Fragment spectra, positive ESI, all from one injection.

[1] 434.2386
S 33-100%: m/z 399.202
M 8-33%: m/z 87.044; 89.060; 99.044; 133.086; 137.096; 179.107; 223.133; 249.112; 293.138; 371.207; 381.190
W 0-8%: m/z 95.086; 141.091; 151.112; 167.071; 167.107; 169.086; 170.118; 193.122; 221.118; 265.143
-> Tentative composition C20H36NO9+. This ion alone may not settle the call. RT 454 s.
Annotated peaks: 87.044 C4H7O2+ | 89.060 C4H9O2+ | 95.086 C7H11+ | 99.044 C5H7O2+ | 133.086 C6H13O3+ | 137.096 C9H13O+ | 167.107 C10H15O2+ | 169.086 C9H13O3+ | 170.118 C9H16NO2+ | 179.107 C11H15O2+ | 193.122 C12H17O2+ | 221.118 C13H17O3+ | 223.133 C13H19O3+ | 371.207 C19H31O7+ (loss of CH5NO2) | 381.190 C20H29O7+ (loss of 2 H2O + NH3) | 399.202 C20H31O8+ (loss of H2O + NH3)

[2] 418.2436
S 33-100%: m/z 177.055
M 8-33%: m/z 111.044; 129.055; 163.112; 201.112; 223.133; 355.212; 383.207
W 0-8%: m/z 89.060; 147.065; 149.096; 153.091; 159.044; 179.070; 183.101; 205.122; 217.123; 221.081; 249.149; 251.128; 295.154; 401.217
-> Tentative composition C20H36NO8+. RT 456 s.
Annotated peaks: 89.060 C4H9O2+ | 111.044 C6H7O2+ | 129.055 C6H9O3+ | 147.065 C6H11O4+ | 149.096 C10H13O+ | 153.091 C9H13O2+ | 159.044 C10H7O2+ | 163.112 C11H15O+ | 177.055 C10H9O3+ | 179.070 C10H11O3+ | 183.101 C10H15O3+ | 201.112 C10H17O4+ | 205.122 C13H17O2+ | 217.123 C14H17O2+ | 221.081 C12H13O4+ (loss of C8H23NO4) | 223.133 C13H19O3+ (loss of C7H17NO5) | 355.212 C19H31O6+ (loss of CH5NO2) | 383.207 C20H31O7+ (loss of H2O + NH3) | 401.217 C20H33O8+ (loss of NH3)

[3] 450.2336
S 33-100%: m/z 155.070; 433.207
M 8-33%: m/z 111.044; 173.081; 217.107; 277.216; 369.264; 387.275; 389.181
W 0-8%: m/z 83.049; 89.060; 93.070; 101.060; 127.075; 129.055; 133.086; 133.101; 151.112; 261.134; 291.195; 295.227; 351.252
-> [M+NH4]+ of C20H32O10, probably 1,4,7,14,17,20-hexaoxacyclohexacosane-8,13,21,26-tetrone, O=C1CCCCC(=O)OCCOCCOC(=O)CCCCC(=O)OCCOCCO1. Class: Carboxylic acids and derivatives. RT 456 s.
Chance of each structure for C20H32O10 [M+NH4]+: 1,4,7,14,17,20-hexaoxacyclohexacosane-8,13,21,26-tetrone, O=C1CCCCC(=O)OCCOCCOC(=O)CCCCC(=O)OCCOCCO1, p=0.70 | other, p=0.30
Annotated peaks: 83.049 C5H7O+ | 89.060 C4H9O2+ | 93.070 C7H9+ | 111.044 C6H7O2+ | 155.070 C8H11O3+ | 173.081 C8H13O4+ | 217.107 C10H17O5+ | 277.216 C18H29O2+ (loss of C2H7NO8) | 291.195 C18H27O3+ (loss of C2H9NO7) | 295.227 C18H31O3+ (loss of C2H5NO7) | 389.181 C18H29O9+ (loss of C2H7NO) | 433.207 C20H33O10+ (loss of NH3)

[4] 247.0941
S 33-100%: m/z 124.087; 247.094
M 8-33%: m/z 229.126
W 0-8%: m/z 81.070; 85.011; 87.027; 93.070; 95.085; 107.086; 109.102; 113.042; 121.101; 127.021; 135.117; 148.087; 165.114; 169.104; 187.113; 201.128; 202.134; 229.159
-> Tentative composition C12H16NaO4+. A better scan would help confirm this. RT 458 s.

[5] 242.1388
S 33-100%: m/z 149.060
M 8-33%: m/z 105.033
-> [M+NH4]+ of C12H16O4; best candidate, uncertain: 2-(2-methoxyethoxy)ethyl benzoate, COCCOCCOC(=O)c1ccccc1. RT 459 s.
Chance of each structure for C12H16O4 [M+NH4]+: 2-(2-methoxyethoxy)ethyl benzoate, COCCOCCOC(=O)c1ccccc1, p=0.69 | other, p=0.31
Annotated peaks: 105.033 C7H5O+ (loss of C5H15NO3) | 149.060 C9H9O2+ (loss of C3H11NO2)

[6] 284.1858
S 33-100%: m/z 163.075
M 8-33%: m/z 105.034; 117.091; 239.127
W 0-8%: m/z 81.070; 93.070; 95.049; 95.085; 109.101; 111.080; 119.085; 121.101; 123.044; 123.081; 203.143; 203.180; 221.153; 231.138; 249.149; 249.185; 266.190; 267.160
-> Ion C15H26NO4+, likely [M+NH4]+ of C15H22O4; structure open. RT 460 s.

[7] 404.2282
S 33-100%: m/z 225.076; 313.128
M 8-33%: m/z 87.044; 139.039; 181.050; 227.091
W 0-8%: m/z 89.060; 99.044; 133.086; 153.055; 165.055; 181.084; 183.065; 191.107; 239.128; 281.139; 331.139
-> Tentative composition C19H34NO8+. A better scan would help confirm this. Some main peaks are unassigned, so the spectrum may be mixed. RT 460 s.

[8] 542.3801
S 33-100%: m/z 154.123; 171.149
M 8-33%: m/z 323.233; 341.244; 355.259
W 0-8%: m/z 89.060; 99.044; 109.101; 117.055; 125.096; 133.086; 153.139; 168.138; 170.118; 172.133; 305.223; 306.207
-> Tentative composition C28H52N3O7+. RT 464 s.
Annotated peaks: 99.044 C5H7O2+ | 109.101 C8H13+ | 154.123 C9H16NO+ | 170.118 C9H16NO2+ | 171.149 C9H19N2O+ | 305.223 C18H29N2O2+ | 323.233 C18H31N2O3+ | 341.244 C18H33N2O4+ | 355.259 C19H35N2O4+ (loss of C9H17NO3)

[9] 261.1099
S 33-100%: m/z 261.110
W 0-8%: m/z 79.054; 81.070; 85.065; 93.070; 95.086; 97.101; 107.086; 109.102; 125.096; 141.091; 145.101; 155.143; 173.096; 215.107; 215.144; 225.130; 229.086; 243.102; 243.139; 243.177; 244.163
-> Ion C13H18NaO4+, likely [M+Na]+ of C13H18O4; structure open. A better scan would help confirm this. RT 464 s.
Annotated peaks: 79.054 C6H7+ (loss of C7H11NaO4) | 81.070 C6H9+ (loss of C7H9NaO4) | 85.065 C5H9O+ (loss of C8H9NaO3) | 93.070 C7H9+ (loss of C6H9NaO4) | 95.086 C7H11+ (loss of C6H7NaO4) | 97.101 C7H13+ (loss of C6H5NaO4) | 107.086 C8H11+ (loss of C5H7NaO4) | 109.102 C8H13+ (loss of C5H5NaO4) | 125.096 C8H13O+ (loss of C5H5NaO3) | 141.091 C8H13O2+ (loss of C5H5NaO2) | 145.101 C11H13+ (loss of C2H5NaO4) | 173.096 C12H13O+ (loss of CH5NaO3) | 261.110 C13H18NaO4+ (precursor)

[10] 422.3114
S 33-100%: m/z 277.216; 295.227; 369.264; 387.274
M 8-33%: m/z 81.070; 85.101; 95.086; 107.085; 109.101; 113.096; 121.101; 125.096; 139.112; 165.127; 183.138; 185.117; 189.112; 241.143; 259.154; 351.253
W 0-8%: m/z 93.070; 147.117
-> Tentatively the lipid MG 18:1;O3 (C21H40O7, [M+NH4]+). RT 465 s.
Annotated peaks: 81.070 C6H9+ | 85.101 C6H13+ | 93.070 C7H9+ | 95.086 C7H11+ | 107.085 C8H11+ | 109.101 C8H13+ | 113.096 C7H13O+ | 121.101 C9H13+ | 125.096 C8H13O+ | 139.112 C9H15O+ | 147.117 C11H15+ | 165.127 C11H17O+ | 183.138 C11H19O2+ | 185.117 C10H17O3+ | 189.112 C9H17O4+ | 277.216 C18H29O2+ (loss of C3H15NO5) | 295.227 C18H31O3+ (loss of C3H13NO4) | 351.253 C21H35O4+ (loss of H9NO3) | 369.264 C21H37O5+ (loss of 2 H2O + NH3) | 387.274 C21H39O6+ (loss of H2O + NH3)

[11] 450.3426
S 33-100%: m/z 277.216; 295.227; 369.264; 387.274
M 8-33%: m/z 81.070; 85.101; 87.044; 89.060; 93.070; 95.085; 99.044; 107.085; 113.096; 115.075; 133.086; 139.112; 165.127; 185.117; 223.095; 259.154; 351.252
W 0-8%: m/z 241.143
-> Small ions: 165.127 C11H17O+, 139.112 C9H15O+, 133.086 C6H13O3+, 115.075 C6H11O2+, 113.096 C7H13O+, 107.085 C8H11+, 99.044 C5H7O2+, 95.085 C7H11+, 93.070 C7H9+, 89.060 C4H9O2+, 87.044 C4H7O2+, 85.101 C6H13+, 81.070 C6H9+. Possible markers: 133.086 (polyethylene glycol unit), 89.060 (polyethylene glycol unit). Ranked ion formulas (unconfirmed): C23H48NO7+ (77% of fragment height). RT 465 s.

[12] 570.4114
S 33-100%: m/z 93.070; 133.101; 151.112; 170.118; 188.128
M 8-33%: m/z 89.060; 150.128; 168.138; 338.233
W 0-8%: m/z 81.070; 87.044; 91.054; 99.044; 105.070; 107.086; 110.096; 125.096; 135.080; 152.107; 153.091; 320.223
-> Tentative composition C30H56N3O7+. RT 468 s.
Annotated peaks: 93.070 C7H9+ | 107.086 C8H11+ | 110.096 C7H12N+ | 133.101 C10H13+ | 135.080 C9H11O+ | 150.128 C10H16N+ | 151.112 C10H15O+ | 153.091 C9H13O2+ | 168.138 C10H18NO+ | 170.118 C9H16NO2+ | 188.128 C9H18NO3+ | 338.233 C19H32NO4+

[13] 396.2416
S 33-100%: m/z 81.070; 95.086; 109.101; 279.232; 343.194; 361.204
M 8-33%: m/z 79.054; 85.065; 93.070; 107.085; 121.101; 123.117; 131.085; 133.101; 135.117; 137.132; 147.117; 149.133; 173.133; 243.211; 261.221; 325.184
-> Ion C18H38NO6S+, likely [M+NH4]+ of C18H34O6S; structure open. RT 469 s.
Chance of each structure for C18H34O6S [M+NH4]+: O=C(O)CCCCCCCC1OC1CCCCCCCCS(=O)(=O)O (in silico), p=0.06 | 9-(3-heptyloxiran-2-yl)-9-sulfononanoic acid, CCCCCCCC1OC1C(CCCCCCCC(=O)O)S(=O)(=O)O, p=0.05 | 8-(3-octyloxiran-2-yl)-8-sulfooctanoic acid, CCCCCCCCC1OC1C(CCCCCCC(=O)O)S(=O)(=O)O, p=0.03 | other, p=0.86
Annotated peaks: 79.054 C6H7+ | 81.070 C6H9+ | 85.065 C5H9O+ | 93.070 C7H9+ | 95.086 C7H11+ | 107.085 C8H11+ | 109.101 C8H13+ | 121.101 C9H13+ | 123.117 C9H15+ | 131.085 C10H11+ | 133.101 C10H13+ | 135.117 C10H15+ | 137.132 C10H17+ | 147.117 C11H15+ | 149.133 C11H17+ | 173.133 C13H17+ | 325.184 C18H29O3S+ (loss of H9NO3) | 343.194 C18H31O4S+ (loss of 2 H2O + NH3) | 361.204 C18H33O5S+ (loss of H2O + NH3)

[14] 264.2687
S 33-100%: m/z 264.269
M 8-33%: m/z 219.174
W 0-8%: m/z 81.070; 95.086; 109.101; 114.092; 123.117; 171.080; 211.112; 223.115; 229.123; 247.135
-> Ion formula C18H34N+; adduct and structure open. This ion alone may not settle the call. RT 472 s.

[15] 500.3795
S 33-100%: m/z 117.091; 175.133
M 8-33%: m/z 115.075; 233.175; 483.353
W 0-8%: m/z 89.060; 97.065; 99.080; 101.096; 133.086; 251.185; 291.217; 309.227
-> [M+NH4]+ of C24H50O9, probably PPG (8), CC(O)COC(C)COC(C)COC(C)COC(C)COC(C)COC(C)COC(C)CO. RT 472 s.
Chance of each structure for C24H50O9 [M+NH4]+: PPG (8), CC(O)COC(C)COC(C)COC(C)COC(C)COC(C)COC(C)COC(C)CO, p=0.77 | OCCCOCCCOCCCOCCCOCCCOCCCOCCCOCCCO, p=0.05 | CC(O)COC(C)COC(C)COC(C)COCC(C)OCC(C)OCC(C)OCC(C)O, p=0.04 | other, p=0.14
Annotated peaks: 99.080 C6H11O+ | 101.096 C6H13O+ | 115.075 C6H11O2+ | 117.091 C6H13O2+ | 175.133 C9H19O3+ | 233.175 C12H25O4+ | 483.353 C24H51O9+ (loss of NH3)

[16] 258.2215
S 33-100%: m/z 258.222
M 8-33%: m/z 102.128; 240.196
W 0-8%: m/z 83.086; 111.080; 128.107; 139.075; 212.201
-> Small ions: 102.128 C6H16N+. RT 479 s.

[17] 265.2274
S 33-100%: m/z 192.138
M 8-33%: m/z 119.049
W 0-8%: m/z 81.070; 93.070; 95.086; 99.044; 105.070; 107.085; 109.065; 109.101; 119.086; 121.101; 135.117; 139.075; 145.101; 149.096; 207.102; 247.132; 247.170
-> Ranked ion formulas (unconfirmed): C16H29N2O+ (77% of fragment height). Top candidate: [M+H]+ of C16H28N2O. If C16H29N2O+: fragments: 192.138 C12H18NO+, 119.049 C8H7O+, 95.086 C7H11+, 81.070 C6H9+. RT 481 s.

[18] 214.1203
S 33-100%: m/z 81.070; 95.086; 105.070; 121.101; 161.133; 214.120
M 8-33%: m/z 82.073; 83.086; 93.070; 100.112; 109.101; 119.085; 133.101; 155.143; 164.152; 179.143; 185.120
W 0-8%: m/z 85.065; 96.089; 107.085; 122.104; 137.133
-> Tentative composition C12H17NNaO+. RT 482 s.
Annotated peaks: 81.070 C6H9+ (loss of C6H8NNaO) | 83.086 C6H11+ (loss of C6H6NNaO) | 85.065 C5H9O+ (loss of C7H8NNa) | 93.070 C7H9+ (loss of C5H8NNaO) | 95.086 C7H11+ (loss of C5H6NNaO) | 100.112 C6H14N+ (loss of C6H3NaO) | 105.070 C8H9+ (loss of C4H8NNaO) | 107.085 C8H11+ (loss of C4H6NNaO) | 109.101 C8H13+ (loss of C4H4NNaO) | 119.085 C9H11+ (loss of C3H6NNaO) | 121.101 C9H13+ (loss of C3H4NNaO) | 133.101 C10H13+ (loss of C2H4NNaO) | 137.133 C10H17+ (loss of C2NNaO) | 161.133 C12H17+ (loss of NNaO) | 214.120 C12H17NNaO+ (precursor)

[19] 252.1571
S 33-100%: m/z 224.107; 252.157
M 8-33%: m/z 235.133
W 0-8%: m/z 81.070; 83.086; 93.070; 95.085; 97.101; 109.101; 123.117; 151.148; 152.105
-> Tentative composition C12H23NNaO3+. A better scan would help confirm this. RT 483 s.

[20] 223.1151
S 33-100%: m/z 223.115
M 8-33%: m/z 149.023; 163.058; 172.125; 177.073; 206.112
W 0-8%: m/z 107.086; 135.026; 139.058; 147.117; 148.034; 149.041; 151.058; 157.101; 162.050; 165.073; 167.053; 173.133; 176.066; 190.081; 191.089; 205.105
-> Ion C13H19OS+, likely [M+H]+ of C13H18OS; structure open. RT 483 s.
Annotated peaks: 107.086 C8H11+ (loss of C5H8OS) | 135.026 C8H7S+ (loss of C5H12O) | 139.058 C8H11S+ (loss of C5H8O) | 147.117 C11H15+ (loss of C2H4OS) | 149.041 C9H9S+ (loss of C4H10O) | 151.058 C9H11S+ (loss of C4H8O) | 157.101 C12H13+ (loss of CH6OS) | 162.050 C10H10S+• | 163.058 C10H11S+ (loss of C3H8O) | 165.073 C10H13S+ (loss of C3H6O) | 167.053 C9H11OS+ (loss of C4H8) | 172.125 C13H16+• | 173.133 C13H17+ (loss of H2OS) | 176.066 C11H12S+• | 177.073 C11H13S+ (loss of C2H6O) | 190.081 C12H14S+• | 191.089 C12H15S+ (loss of CH4O) | 205.105 C13H17S+ (loss of H2O) | 206.112 C13H18S+• | 223.115 C13H19OS+ (precursor)

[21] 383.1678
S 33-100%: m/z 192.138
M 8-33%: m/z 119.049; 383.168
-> Ion formula C17H28NaO8+; adduct and structure open. This ion alone may not settle the call. Some main peaks are unassigned, so the spectrum may be mixed. RT 485 s.

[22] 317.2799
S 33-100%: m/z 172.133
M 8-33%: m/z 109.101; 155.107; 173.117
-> Tentative composition C17H37N2O3+. This ion alone may not settle the call. RT 488 s.
Annotated peaks: 109.101 C8H13+ | 155.107 C9H15O2+ (loss of C8H22N2O) | 172.133 C9H18NO2+ (loss of C8H19NO) | 173.117 C9H17O3+ (loss of C8H20N2)

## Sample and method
Source given for the study: environmental samples
Instrument: Q Exactive
Study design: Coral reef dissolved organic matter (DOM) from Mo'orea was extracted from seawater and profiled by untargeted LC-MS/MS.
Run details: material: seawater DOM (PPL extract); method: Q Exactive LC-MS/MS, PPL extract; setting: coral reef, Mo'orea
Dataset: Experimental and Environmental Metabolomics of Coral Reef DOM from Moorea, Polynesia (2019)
